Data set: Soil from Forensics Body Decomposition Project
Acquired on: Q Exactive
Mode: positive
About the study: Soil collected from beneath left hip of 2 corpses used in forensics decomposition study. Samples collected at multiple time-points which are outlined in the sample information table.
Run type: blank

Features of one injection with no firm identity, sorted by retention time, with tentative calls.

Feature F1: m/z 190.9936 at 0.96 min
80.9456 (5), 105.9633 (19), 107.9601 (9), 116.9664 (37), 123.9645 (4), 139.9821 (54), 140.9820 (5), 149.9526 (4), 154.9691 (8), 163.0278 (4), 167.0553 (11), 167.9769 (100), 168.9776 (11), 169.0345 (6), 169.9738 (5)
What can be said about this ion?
Reads as inorganic or metal-containing ion.

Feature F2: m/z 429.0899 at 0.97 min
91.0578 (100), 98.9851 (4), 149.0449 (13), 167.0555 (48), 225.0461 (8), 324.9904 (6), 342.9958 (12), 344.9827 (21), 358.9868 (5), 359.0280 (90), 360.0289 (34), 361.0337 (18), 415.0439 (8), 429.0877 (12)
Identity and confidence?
Reads as siloxane background ion.

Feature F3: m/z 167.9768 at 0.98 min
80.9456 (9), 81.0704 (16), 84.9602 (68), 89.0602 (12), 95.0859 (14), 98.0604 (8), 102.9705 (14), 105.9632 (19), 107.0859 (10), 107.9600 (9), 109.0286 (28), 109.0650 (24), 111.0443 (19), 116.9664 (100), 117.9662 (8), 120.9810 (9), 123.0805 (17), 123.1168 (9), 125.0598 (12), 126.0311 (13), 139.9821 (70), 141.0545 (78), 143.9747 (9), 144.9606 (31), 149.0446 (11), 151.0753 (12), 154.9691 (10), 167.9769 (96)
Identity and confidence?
Reads as inorganic or metal-containing ion.

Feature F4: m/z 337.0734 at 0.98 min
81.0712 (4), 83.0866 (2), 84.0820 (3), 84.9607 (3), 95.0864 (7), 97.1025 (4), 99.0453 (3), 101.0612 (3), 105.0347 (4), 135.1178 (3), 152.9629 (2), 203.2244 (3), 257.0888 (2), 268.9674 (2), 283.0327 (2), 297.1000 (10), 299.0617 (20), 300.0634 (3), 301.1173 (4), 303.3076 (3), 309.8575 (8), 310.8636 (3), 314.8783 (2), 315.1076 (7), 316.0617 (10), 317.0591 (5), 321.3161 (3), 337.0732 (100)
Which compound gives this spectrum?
Fragments with one fitting formula: 135.1178 C10H15+, 95.0864 C7H11+.

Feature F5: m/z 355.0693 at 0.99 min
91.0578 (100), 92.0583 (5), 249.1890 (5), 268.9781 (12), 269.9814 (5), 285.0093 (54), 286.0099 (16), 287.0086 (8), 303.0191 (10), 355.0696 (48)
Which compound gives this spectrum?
Reads as siloxane background ion.

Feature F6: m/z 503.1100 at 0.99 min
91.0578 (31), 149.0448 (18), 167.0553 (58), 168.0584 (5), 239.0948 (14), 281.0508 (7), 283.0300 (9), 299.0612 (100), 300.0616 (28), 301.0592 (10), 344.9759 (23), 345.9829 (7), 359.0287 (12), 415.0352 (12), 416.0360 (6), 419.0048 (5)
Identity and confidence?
Reads as siloxane background ion.

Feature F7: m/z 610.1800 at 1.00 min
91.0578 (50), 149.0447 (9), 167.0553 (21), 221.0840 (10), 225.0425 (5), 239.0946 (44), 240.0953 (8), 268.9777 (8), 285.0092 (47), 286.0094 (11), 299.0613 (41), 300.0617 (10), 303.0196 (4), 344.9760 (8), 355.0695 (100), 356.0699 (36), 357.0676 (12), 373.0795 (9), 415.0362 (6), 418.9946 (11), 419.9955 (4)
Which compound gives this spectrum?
Reads as siloxane background ion.

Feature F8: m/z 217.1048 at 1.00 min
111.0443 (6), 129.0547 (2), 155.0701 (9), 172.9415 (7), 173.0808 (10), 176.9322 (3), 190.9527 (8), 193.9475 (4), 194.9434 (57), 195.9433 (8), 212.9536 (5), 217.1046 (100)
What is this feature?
Reads as inorganic or metal-containing ion. This scan alone may not settle the call.

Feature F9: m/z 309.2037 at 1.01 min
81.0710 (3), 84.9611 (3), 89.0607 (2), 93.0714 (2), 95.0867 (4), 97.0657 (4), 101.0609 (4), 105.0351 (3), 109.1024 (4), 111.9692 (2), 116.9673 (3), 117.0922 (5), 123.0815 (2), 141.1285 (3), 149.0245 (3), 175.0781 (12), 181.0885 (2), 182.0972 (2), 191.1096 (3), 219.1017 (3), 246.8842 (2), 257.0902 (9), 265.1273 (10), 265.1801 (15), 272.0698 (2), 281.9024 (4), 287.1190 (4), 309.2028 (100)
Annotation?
Tentative composition C16H30NaO4+.

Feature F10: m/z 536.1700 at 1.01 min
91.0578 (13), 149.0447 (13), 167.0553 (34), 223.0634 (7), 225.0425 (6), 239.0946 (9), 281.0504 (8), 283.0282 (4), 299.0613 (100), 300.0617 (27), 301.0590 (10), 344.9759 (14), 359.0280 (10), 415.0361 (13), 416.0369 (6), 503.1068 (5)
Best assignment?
Reads as siloxane background ion.

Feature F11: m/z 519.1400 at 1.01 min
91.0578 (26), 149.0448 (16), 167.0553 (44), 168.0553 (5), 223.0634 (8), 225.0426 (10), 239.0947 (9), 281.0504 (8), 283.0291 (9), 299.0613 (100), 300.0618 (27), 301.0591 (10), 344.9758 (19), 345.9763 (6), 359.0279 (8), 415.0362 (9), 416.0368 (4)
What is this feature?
Reads as siloxane background ion.

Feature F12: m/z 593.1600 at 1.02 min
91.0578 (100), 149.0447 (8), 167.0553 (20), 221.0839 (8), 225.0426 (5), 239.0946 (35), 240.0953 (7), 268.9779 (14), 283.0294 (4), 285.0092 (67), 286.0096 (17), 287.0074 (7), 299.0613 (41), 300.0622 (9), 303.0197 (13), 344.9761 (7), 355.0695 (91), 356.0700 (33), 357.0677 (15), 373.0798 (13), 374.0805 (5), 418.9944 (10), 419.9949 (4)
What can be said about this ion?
Reads as siloxane background ion.

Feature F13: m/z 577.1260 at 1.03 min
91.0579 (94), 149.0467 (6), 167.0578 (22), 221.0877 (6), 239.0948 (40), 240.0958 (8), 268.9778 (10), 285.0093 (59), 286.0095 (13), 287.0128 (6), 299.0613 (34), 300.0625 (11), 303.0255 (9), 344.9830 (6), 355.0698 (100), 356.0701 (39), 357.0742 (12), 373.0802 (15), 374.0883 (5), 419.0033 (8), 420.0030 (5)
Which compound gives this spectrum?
Reads as siloxane background ion.

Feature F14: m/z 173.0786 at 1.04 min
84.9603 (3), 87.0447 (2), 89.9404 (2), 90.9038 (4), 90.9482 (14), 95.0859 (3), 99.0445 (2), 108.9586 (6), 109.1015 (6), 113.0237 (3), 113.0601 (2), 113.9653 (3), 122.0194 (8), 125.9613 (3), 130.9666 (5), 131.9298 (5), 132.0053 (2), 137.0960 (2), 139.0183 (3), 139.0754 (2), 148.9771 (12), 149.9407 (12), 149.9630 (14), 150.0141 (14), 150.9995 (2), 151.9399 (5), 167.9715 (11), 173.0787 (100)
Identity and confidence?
Tentative composition C6H14NaO4+. This spectrum alone may not be enough to confirm it.

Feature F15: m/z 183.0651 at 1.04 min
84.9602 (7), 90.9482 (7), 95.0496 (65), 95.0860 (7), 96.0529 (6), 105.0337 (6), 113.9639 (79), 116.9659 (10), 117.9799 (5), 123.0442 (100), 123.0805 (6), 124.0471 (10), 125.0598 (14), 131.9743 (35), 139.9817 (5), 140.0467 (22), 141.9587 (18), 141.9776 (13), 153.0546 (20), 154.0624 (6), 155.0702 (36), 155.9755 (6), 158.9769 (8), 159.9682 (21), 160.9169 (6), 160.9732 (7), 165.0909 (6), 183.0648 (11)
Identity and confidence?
Likely formula C9H10O4 ([M+H]+, ion C9H11O4+). This scan alone may not settle the call.
Possible structures for C9H10O4 [M+H]+ (probability): 0.35 Syringaldehyde, COc1cc(C=O)cc(OC)c1O; 0.65 other
Annotated peaks: m/z 183.0648 precursor; m/z 155.0702 C8H11O3+ loss of CO; m/z 153.0546 C8H9O3+ loss of CH2O; m/z 140.0467 C7H8O3+•; m/z 125.0598 C7H9O2+ loss of C2H2O2; m/z 123.0442 C7H7O2+ loss of C2H4O2; m/z 105.0337 C7H5O+ loss of C2H6O3; m/z 95.0860 C7H11+ loss of C2O4; m/z 95.0496 C6H7O+ loss of C3H4O3

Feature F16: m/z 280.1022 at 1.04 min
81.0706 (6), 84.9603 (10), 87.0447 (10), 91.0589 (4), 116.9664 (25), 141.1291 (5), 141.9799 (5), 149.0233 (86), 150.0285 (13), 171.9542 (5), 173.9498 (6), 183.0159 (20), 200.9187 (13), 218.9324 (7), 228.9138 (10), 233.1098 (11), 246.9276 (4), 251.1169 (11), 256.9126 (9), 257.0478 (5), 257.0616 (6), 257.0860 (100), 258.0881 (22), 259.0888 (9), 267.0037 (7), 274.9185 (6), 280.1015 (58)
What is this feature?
Fragments with one fitting formula: 87.0447 C4H7O2+, 81.0706 C6H9+.

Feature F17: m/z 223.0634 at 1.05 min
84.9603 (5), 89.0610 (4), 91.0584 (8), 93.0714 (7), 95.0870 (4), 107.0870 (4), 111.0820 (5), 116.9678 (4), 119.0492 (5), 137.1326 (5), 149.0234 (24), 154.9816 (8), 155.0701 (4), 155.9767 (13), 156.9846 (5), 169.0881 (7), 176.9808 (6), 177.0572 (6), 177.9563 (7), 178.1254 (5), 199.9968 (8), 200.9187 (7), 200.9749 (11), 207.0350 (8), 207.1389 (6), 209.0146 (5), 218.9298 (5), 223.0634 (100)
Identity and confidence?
Losses from the precursor: CH2O2 to 177.0572.

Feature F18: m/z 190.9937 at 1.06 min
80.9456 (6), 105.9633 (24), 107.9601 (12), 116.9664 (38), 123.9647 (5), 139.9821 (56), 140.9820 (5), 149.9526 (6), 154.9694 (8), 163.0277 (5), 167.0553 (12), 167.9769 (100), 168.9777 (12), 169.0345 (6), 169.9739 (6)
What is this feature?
Reads as inorganic or metal-containing ion.

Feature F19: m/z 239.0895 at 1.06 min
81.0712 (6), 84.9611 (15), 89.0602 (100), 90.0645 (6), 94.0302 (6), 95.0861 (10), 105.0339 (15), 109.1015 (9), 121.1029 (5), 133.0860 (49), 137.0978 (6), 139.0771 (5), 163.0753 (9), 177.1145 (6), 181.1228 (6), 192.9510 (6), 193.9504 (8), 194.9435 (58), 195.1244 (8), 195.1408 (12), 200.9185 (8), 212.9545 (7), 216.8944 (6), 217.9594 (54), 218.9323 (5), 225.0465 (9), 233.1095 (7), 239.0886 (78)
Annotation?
Fragments with one fitting formula: 109.1015 C8H13+, 95.0861 C7H11+, 89.0602 C4H9O2+. Often a marker: 89.0602 (polyethylene glycol unit); isomers are possible.
